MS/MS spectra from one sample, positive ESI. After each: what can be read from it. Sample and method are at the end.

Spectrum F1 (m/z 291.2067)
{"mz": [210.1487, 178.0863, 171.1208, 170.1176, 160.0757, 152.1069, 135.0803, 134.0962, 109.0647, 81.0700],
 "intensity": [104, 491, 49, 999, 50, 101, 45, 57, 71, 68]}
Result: Ion formula probably C17H27N2O2+. A better scan would help confirm this. Confidence 0.79. Elutes at 142 s.
Fragment ions: 81.0700: C6H9+ | 109.0647: C7H9O+ (loss of C10H18N2O) | 134.0962: C9H12N+ (loss of C8H15NO2) | 135.0803: C9H11O+ (loss of C8H16N2O) | 152.1069: C9H14NO+ (loss of C8H13NO) | 160.0757: C10H10NO+ (loss of C7H17NO) | 170.1176: C9H16NO2+ (loss of C8H11N) | 178.0863: C10H12NO2+ (loss of C7H15N) | 210.1487: C12H20NO2+ (loss of C5H7N)

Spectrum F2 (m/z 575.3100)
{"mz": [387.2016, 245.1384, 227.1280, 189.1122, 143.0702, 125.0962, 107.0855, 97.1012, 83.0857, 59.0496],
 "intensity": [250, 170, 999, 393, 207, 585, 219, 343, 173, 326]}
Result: Small ions: 143.0702 C7H11O3+, 125.0962 C8H13O+, 107.0855 C8H11+, 97.1012 C7H13+, 83.0857 C6H11+, 59.0496 C3H7O+. Formula: undetermined. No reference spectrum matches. Elutes at 216 s.

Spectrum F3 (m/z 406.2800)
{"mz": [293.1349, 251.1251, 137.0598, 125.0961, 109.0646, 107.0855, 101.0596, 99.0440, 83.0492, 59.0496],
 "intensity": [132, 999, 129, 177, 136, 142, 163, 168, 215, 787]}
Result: Ion C20H40NO7+, likely [M+NH4]+ of C20H36O7; structure open. A better scan would help confirm this. Confidence 0.75. Elutes at 163 s.
Fragment ions: 59.0496: C3H7O+ | 83.0492: C5H7O+ | 99.0440: C5H7O2+ | 101.0596: C5H9O2+ | 107.0855: C8H11+ | 109.0646: C7H9O+ | 125.0961: C8H13O+ | 137.0598: C8H9O2+

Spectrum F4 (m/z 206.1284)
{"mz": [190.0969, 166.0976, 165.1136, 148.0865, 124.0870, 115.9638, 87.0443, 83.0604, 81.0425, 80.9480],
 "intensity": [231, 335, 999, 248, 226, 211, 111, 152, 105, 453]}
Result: Ion formula probably C11H16N3O+. A better scan would help confirm this. Elutes at 456 s.

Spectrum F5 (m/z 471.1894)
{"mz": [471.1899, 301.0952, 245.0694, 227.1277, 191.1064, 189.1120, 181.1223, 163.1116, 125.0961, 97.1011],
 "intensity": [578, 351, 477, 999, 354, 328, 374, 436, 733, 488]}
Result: Small ions: 163.1116 C11H15O+, 125.0961 C8H13O+, 97.1011 C7H13+. Ranked ion formulas (unconfirmed): C21H32N2O8P+ (100% of fragment height). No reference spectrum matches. Elutes at 194 s.

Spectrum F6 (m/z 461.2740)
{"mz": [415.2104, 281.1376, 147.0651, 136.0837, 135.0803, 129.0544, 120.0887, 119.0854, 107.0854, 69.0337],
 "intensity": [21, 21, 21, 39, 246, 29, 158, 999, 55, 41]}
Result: Ion formula probably C23H41O9+. This ion alone may not settle the call. Confidence 0.66. Elutes at 231 s.
Fragment ions: 69.0337: C4H5O+ | 107.0854: C8H11+ | 119.0854: C9H11+ | 135.0803: C9H11O+

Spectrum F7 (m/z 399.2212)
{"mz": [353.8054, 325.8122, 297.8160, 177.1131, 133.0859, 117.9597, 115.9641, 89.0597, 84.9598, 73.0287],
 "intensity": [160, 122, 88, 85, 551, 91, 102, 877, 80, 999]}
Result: Ion C17H35O10+, likely [M+H]+ of C17H34O10; structure open. Confidence 0.89. Elutes at 494 s.
Possible structures for C17H34O10 [M+H]+ (probability): O=COCCOCCOCCOCCOCCOCCOCCOCCO (in silico), p=17% | O=C(O)CCOCCOCCOCCOCCOCCOCCOCCO, p=15% | something else, p=68%
Fragment ions: 73.0287: C3H5O2+ | 89.0597: C4H9O2+ | 133.0859: C6H13O3+ | 177.1131: C8H17O4+

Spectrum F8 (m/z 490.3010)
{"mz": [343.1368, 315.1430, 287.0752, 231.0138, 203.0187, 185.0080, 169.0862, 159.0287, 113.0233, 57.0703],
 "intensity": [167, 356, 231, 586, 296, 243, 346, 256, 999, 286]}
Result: Ion C24H44NO9+, likely [M+NH4]+ of C24H40O9; structure open. Likely class: Carboxylic acids and derivatives. A better scan would help confirm this. Confidence 0.88. Elutes at 321 s.
Fragment ions: 57.0703: C4H9+ | 113.0233: C5H5O3+ | 159.0287: C6H7O5+ | 169.0862: C9H13O3+ | 185.0080: C7H5O6+ | 203.0187: C7H7O7+ | 231.0138: C8H7O8+ | 315.1430: C15H23O7+ (loss of C9H21NO2)

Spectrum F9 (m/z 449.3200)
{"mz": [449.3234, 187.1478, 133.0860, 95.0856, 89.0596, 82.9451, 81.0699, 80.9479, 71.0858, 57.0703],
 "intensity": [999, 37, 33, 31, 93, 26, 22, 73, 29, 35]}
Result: Small ions: 133.0860 C6H13O3+, 95.0856 C7H11+, 89.0596 C4H9O2+, 81.0699 C6H9+, 71.0858 C5H11+, 57.0703 C4H9+. Often a marker: 133.0860 (polyethylene glycol unit), 89.0596 (polyethylene glycol unit); isomers are possible. Formula: undetermined. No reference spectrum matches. Elutes at 347 s.

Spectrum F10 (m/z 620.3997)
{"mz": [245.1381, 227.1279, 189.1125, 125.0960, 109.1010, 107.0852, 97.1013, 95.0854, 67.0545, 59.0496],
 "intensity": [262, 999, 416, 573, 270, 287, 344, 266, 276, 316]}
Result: Ranked ion formulas (unconfirmed): C31H58NO11+ (96% of fragment height). If right, neutral C31H54O11, [M+NH4]+. If C31H58NO11+: peaks explained: 245.1381 C12H21O5+, 227.1279 C12H19O4+, 189.1125 C9H17O4+, 125.0960 C8H13O+, 109.1010 C8H13+, 107.0852 C8H11+, 97.1013 C7H13+, 95.0854 C7H11+, 67.0545 C5H7+, 59.0496 C3H7O+. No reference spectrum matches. Elutes at 227 s.

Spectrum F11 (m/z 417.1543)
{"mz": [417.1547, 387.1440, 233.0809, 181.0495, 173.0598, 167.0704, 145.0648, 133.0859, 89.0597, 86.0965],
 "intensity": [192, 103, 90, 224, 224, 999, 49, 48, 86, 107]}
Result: Precursor loses CH2O to 387.1440. Small ions: 89.0597 C4H9O2+, 86.0965 C5H12N+. Formula: undetermined. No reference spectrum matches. Elutes at 143 s.

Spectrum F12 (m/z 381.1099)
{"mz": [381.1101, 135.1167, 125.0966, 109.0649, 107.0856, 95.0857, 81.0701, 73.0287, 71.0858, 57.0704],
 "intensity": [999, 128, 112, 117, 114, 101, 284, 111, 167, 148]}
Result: Small ions: 135.1167 C10H15+, 125.0966 C8H13O+, 109.0649 C7H9O+, 107.0856 C8H11+, 95.0857 C7H11+, 81.0701 C6H9+, 73.0287 C3H5O2+, 71.0858 C5H11+, 57.0704 C4H9+. Ranked ion formulas (unconfirmed): C19H22ClO6+ (87% of fragment height). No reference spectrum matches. Elutes at 273 s.

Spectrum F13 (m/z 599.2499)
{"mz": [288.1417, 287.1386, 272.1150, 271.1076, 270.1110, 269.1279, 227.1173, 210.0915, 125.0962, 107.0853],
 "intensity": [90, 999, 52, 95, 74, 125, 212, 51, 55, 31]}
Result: Ion formula probably C33H35N4O7+. Confidence 0.74. Elutes at 212 s.
Fragment ions: 125.0962: C8H13O+ | 210.0915: C14H12NO+ | 227.1173: C14H15N2O+ | 269.1279: C16H17N2O2+ | 271.1076: C15H15N2O3+ | 287.1386: C16H19N2O3+

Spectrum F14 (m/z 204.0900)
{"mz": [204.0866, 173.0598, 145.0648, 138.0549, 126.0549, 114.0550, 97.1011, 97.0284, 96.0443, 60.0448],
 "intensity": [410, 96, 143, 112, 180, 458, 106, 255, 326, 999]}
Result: Small ions: 138.0549 C7H8NO2+, 97.1011 C7H13+, 96.0443 C5H6NO+, 60.0448 C2H6NO+. Formula: undetermined. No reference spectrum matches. Elutes at 139 s.

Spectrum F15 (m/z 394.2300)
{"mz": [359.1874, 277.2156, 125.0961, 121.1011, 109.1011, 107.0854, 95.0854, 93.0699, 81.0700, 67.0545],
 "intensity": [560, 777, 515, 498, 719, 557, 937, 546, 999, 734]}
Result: Small ions: 125.0961 C8H13O+, 121.1011 C9H13+, 109.1011 C8H13+, 107.0854 C8H11+, 95.0854 C7H11+, 93.0699 C7H9+, 81.0700 C6H9+, 67.0545 C5H7+. Formula: undetermined. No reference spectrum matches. Elutes at 191 s.

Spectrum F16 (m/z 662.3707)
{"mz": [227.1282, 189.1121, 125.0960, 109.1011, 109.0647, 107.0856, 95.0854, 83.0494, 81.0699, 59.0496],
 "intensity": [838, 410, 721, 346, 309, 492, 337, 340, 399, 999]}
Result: Ion formula probably C32H56NO13+. A better scan would help confirm this. Confidence 0.52. Elutes at 226 s.
Fragment ions: 59.0496: C3H7O+ | 81.0699: C6H9+ | 83.0494: C5H7O+ | 95.0854: C7H11+ | 107.0856: C8H11+ | 109.0647: C7H9O+ | 109.1011: C8H13+ | 125.0960: C8H13O+ | 189.1121: C9H17O4+ | 227.1282: C12H19O4+

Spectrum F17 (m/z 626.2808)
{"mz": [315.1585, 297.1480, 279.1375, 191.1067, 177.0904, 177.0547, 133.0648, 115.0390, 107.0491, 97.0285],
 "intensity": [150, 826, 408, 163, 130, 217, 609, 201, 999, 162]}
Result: Tentatively O=C(CCc1ccc(O)cc1)CC(CCc1ccc(O)cc1)OC1OCC(O)C(OC2OC(CO)C(O)C(O)C2O)C1O or a related isomer (C30H40O13, [M+NH4]+). Confidence 0.52. Elutes at 141 s.
Possible structures for C30H40O13 [M+NH4]+ (probability): O=C(CCc1ccc(O)cc1)CC(CCc1ccc(O)cc1)OC1OC(CO)C(O)C(O)C1OC1OCC(O)(CO)C1O, p=5% | O=C(CCc1ccc(O)cc1)CC(CCc1ccc(O)cc1)OC1OC(COC2OC(CO)C(O)C2O)C(O)C(O)C1O, p=4% | O=C(CCc1ccc(O)cc1)CC(CCc1ccc(O)cc1)OC1OC(COC2OCC(O)(CO)C2O)C(O)C(O)C1O, p=4% | O=C(CCc1ccc(O)cc1)CC(CCc1ccc(O)cc1)OC1OCC(O)C(OC2OC(CO)C(O)C(O)C2O)C1O, p=3% | something else, p=84%
Fragment ions: 97.0285: C5H5O2+ | 107.0491: C7H7O+ | 115.0390: C5H7O3+ | 133.0648: C9H9O+ | 177.0547: C10H9O3+ | 177.0904: C11H13O2+ | 191.1067: C12H15O2+ | 279.1375: C19H19O2+ | 297.1480: C19H21O3+ | 315.1585: C19H23O4+

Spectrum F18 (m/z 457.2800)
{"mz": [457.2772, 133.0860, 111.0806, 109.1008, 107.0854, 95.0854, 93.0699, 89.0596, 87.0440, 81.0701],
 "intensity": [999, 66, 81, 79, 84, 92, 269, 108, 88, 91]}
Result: Ranked ion formulas (unconfirmed): C24H41O8+ (100% of fragment height). If C24H41O8+: main product ions: 133.0860 C6H13O3+, 111.0806 C7H11O+, 109.1008 C8H13+, 107.0854 C8H11+, 95.0854 C7H11+, 93.0699 C7H9+, 89.0596 C4H9O2+, 87.0440 C4H7O2+, 81.0701 C6H9+. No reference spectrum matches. Elutes at 268 s.

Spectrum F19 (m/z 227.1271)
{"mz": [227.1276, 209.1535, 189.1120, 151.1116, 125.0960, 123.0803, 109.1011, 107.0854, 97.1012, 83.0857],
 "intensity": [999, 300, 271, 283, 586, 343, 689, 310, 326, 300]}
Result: Ion C12H19O4+, likely [M+H]+ of C12H18O4; structure open. Confidence 0.74. Elutes at 230 s.
Fragment ions: 83.0857: C6H11+ (loss of C6H8O4) | 97.1012: C7H13+ (loss of C5H6O4) | 107.0854: C8H11+ (loss of C4H8O4) | 109.1011: C8H13+ (loss of C4H6O4) | 123.0803: C8H11O+ (loss of C4H8O3) | 125.0960: C8H13O+ (loss of C4H6O3) | 151.1116: C10H15O+ (loss of C2H4O3) | 189.1120: C9H17O4+ (loss of C3H2) | 227.1276: precursor

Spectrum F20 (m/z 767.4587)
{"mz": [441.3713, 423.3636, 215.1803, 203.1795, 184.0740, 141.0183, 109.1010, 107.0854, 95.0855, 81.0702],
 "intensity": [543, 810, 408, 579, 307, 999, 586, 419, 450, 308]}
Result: Small ions: 141.0183 C6H5O4+, 109.1010 C8H13+, 107.0854 C8H11+, 95.0855 C7H11+, 81.0702 C6H9+. Formula: undetermined. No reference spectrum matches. Elutes at 215 s.

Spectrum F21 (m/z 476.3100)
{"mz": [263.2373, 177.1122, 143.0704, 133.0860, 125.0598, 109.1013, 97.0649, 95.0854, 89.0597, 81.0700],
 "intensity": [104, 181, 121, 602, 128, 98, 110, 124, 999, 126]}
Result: Small ions: 143.0704 C7H11O3+, 133.0860 C6H13O3+, 125.0598 C7H9O2+, 109.1013 C8H13+, 97.0649 C6H9O+, 95.0854 C7H11+, 89.0597 C4H9O2+, 81.0700 C6H9+. Often a marker: 133.0860 (polyethylene glycol unit), 89.0597 (polyethylene glycol unit); isomers are possible. Formula: undetermined. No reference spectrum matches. Elutes at 252 s.

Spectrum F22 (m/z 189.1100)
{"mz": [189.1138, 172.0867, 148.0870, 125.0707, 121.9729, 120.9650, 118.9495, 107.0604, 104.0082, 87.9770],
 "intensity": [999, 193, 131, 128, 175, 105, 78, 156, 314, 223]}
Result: Small ions: 107.0604 C6H7N2+. Formula: undetermined. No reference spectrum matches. Elutes at 424 s.

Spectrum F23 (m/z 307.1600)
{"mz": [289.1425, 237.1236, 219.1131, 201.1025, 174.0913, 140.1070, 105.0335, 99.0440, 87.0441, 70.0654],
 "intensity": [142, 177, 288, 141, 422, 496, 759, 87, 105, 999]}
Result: Small ions: 140.1070 C8H14NO+, 99.0440 C5H7O2+, 87.0441 C4H7O2+, 70.0654 C4H8N+. Often a marker: 70.0654 (proline immonium); isomers are possible. Formula: undetermined. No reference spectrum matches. Elutes at 139 s.

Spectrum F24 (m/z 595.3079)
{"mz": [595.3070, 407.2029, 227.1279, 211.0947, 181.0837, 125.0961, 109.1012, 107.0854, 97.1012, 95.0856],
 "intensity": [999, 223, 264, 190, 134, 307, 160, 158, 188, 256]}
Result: Small ions: 125.0961 C8H13O+, 109.1012 C8H13+, 107.0854 C8H11+, 97.1012 C7H13+, 95.0856 C7H11+. Ranked ion formulas (unconfirmed): C29H48NaO11+ (96% of fragment height). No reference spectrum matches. Elutes at 238 s.

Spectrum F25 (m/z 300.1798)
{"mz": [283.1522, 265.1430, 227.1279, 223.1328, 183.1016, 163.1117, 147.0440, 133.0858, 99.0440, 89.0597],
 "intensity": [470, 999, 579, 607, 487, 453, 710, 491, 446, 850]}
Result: Ion formula probably C15H26NO5+. Confidence 0.81. Elutes at 155 s.
Fragment ions: 89.0597: C4H9O2+ | 99.0440: C5H7O2+ | 133.0858: C6H13O3+ (loss of C9H13NO2) | 147.0440: C9H7O2+ (loss of C6H19NO3) | 163.1117: C11H15O+ (loss of C4H11NO4) | 183.1016: C10H15O3+ (loss of C5H11NO2) | 223.1328: C13H19O3+ (loss of C2H7NO2) | 227.1279: C12H19O4+ (loss of C3H7NO) | 265.1430: C15H21O4+ (loss of H2O + NH3)

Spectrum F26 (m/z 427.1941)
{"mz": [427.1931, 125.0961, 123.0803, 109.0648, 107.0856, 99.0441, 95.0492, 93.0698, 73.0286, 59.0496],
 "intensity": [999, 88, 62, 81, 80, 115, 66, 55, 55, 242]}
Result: Ion formula probably C19H32NaO9+. A better scan would help confirm this. Confidence 0.68. Elutes at 172 s.
Fragment ions: 59.0496: C3H7O+ | 73.0286: C3H5O2+ | 93.0698: C7H9+ | 95.0492: C6H7O+ | 99.0441: C5H7O2+ | 107.0856: C8H11+ | 109.0648: C7H9O+ | 123.0803: C8H11O+ | 125.0961: C8H13O+ | 427.1931: precursor

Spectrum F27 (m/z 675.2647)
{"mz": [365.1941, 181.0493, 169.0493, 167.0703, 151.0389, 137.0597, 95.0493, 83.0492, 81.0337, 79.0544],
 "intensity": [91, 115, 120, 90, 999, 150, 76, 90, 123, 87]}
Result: Tentatively COc1cc(CC(CO)C(CO)Cc2ccc(OC3OC(COC(=O)c4ccc(O)c(OC)c4)C(O)C(O)C3O)c(OC)c2)ccc1O or a related isomer (C34H42O14, [M+H]+). Confidence 0.52. Elutes at 157 s.
Possible structures for C34H42O14 [M+H]+ (probability): COc1cc(CC(CO)C(CO)Cc2ccc(OC3OC(COC(=O)c4ccc(O)c(OC)c4)C(O)C(O)C3O)c(OC)c2)ccc1O, p=41% | something else, p=59%
Fragment ions: 79.0544: C6H7+ | 81.0337: C5H5O+ | 83.0492: C5H7O+ | 95.0493: C6H7O+ | 137.0597: C8H9O2+ | 151.0389: C8H7O3+ | 167.0703: C9H11O3+ | 169.0493: C8H9O4+ | 181.0493: C9H9O4+ | 365.1941: C20H29O6+

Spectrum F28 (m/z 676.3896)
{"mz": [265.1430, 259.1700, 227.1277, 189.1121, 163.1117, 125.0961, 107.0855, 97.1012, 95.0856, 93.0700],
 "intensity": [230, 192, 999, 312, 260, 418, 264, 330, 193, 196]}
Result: Ranked ion formulas (unconfirmed): C33H58NO13+ (96% of fragment height). If right, neutral C33H54O13, [M+NH4]+. If C33H58NO13+: fragment formulas: 265.1430 C15H21O4+, 259.1700 C17H23O2+, 227.1277 C12H19O4+, 189.1121 C9H17O4+, 163.1117 C11H15O+, 125.0961 C8H13O+, 107.0855 C8H11+, 97.1012 C7H13+, 95.0856 C7H11+, 93.0700 C7H9+. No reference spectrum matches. Elutes at 224 s.

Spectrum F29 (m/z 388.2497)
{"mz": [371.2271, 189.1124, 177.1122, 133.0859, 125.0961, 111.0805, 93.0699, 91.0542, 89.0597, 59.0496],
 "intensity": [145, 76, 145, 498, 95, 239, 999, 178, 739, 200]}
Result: Small ions: 133.0859 C6H13O3+, 125.0961 C8H13O+, 111.0805 C7H11O+, 93.0699 C7H9+, 91.0542 C7H7+, 89.0597 C4H9O2+, 59.0496 C3H7O+. Often a marker: 133.0859 (polyethylene glycol unit), 91.0542 (benzyl or tropylium), 89.0597 (polyethylene glycol unit); isomers are possible. Ranked ion formulas (unconfirmed): C20H38NO4S+ (95% of fragment height). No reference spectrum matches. Elutes at 234 s.

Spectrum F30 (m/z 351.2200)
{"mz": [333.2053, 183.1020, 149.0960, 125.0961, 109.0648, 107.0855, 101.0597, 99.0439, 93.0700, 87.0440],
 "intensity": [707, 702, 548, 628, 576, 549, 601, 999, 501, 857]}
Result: Small ions: 149.0960 C10H13O+, 125.0961 C8H13O+, 109.0648 C7H9O+, 107.0855 C8H11+, 101.0597 C5H9O2+, 99.0439 C5H7O2+, 93.0700 C7H9+, 87.0440 C4H7O2+. Formula: undetermined. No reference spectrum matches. Elutes at 187 s.

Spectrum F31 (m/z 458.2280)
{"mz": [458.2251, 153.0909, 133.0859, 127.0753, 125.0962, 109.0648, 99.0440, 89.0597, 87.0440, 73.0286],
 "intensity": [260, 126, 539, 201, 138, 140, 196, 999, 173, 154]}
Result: Ranked ion formulas (unconfirmed): C24H32N3O6+ (100% of fragment height). If right, neutral C24H31N3O6, [M+H]+. If C24H32N3O6+: assigned ions: 153.0909 C9H13O2+, 127.0753 C7H11O2+, 125.0962 C8H13O+, 109.0648 C7H9O+, 99.0440 C5H7O2+, 87.0440 C4H7O2+, 73.0286 C3H5O2+. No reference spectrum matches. Elutes at 159 s.

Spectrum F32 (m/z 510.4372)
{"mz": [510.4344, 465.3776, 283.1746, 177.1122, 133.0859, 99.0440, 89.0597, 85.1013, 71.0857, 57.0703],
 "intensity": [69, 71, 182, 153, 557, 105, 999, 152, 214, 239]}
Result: Tentatively CCCCCCCCCCCCCCCOCCOCCOCCOCCOCCOCCO or a related isomer (C27H56O7, [M+NH4]+). Likely class: Organooxygen compounds. Confidence 0.52. Elutes at 307 s.
Possible structures for C27H56O7 [M+NH4]+ (probability): CCCCCCCCCCCCCCCOCCOCCOCCOCCOCCOCCO, p=37% | something else, p=63%
Fragment ions: 57.0703: C4H9+ | 71.0857: C5H11+ | 85.1013: C6H13+ | 99.0440: C5H7O2+ | 283.1746: C12H27O7+ | 465.3776: C25H53O7+ (loss of C2H7N) | 510.4344: precursor

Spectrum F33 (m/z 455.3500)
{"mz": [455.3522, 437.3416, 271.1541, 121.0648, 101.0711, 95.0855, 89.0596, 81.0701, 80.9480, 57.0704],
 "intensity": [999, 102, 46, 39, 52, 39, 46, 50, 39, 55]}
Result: Ion formula probably C30H47O3+. A better scan would help confirm this. Confidence 0.89. Elutes at 325 s.
Fragment ions: 57.0704: C4H9+ | 81.0701: C6H9+ | 95.0855: C7H11+ | 121.0648: C8H9O+ | 437.3416: C30H45O2+ (loss of H2O) | 455.3522: precursor

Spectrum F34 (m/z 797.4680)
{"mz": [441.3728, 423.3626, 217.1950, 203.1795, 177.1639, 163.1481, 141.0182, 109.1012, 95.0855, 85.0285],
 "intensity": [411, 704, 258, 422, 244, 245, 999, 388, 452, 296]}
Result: Tentatively Soyasaponin III, CC1(C)CC(O)C2(C)CCC3(C)C(=CCC4C5(C)CCC(OC6OC(C(=O)O)C(O)C(O)C6OC6OC(CO)C(O)C(O)C6O)C(C)(CO)C5CCC43C)C2C1 or a related isomer (C42H68O14, [M+H]+). Confidence 0.52. Elutes at 212 s.
Possible structures for C42H68O14 [M+H]+ (probability): Soyasaponin III, CC1(C)CC(O)C2(C)CCC3(C)C(=CCC4C5(C)CCC(OC6OC(C(=O)O)C(O)C(O)C6OC6OC(CO)C(O)C(O)C6O)C(C)(CO)C5CCC43C)C2C1, p=29% | something else, p=71%
Fragment ions: 85.0285: C4H5O2+ | 95.0855: C7H11+ | 109.1012: C8H13+ | 141.0182: C6H5O4+ | 163.1481: C12H19+ | 177.1639: C13H21+ | 203.1795: C15H23+ | 217.1950: C16H25+ | 423.3626: C30H47O+ | 441.3728: C30H49O2+

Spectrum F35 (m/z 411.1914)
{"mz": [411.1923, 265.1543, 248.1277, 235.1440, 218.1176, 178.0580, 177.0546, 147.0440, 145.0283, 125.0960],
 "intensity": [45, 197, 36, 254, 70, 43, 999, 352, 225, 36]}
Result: Likely COc1cc(C=CC(=O)NCCCCNC(=O)C=Cc2ccc(O)cc2)ccc1O (C23H26N2O5, [M+H]+). Confidence 0.71. Elutes at 156 s.
Possible structures for C23H26N2O5 [M+H]+ (probability): COc1cc(C=CC(=O)NCCCCNC(=O)C=Cc2ccc(O)cc2)ccc1O, p=71% | Coumaroyl feruloylputrescine, COc1cc(C=CC(=O)N(CCCCN)C(=O)C=Cc2ccc(O)cc2)ccc1O, p=4% | something else, p=25%
Fragment ions: 145.0283: C9H5O2+ | 147.0440: C9H7O2+ coumaroyl acylium | 177.0546: C10H9O3+ feruloyl acylium | 218.1176: C13H16NO2+ (*CCCCNC(=O)C=Cc1ccc(O)cc1) | 235.1440: C13H19N2O2+ (*NCCCCNC(=O)C=Cc1ccc(O)cc1) | 265.1543: C14H21N2O3+ (loss of C9H6O2) | 411.1923: precursor

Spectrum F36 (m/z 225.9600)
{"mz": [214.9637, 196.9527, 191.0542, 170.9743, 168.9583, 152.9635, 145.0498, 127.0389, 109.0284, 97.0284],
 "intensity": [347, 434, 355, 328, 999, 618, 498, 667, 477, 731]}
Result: Formula: undetermined. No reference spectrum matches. Elutes at 523 s.

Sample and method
Source given for the study: environmental samples
Instrument: Q Exactive
Preparation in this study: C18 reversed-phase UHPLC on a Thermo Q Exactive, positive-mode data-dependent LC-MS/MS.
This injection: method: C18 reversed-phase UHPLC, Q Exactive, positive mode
Data set: EMP 500 Metabolomics
Accession: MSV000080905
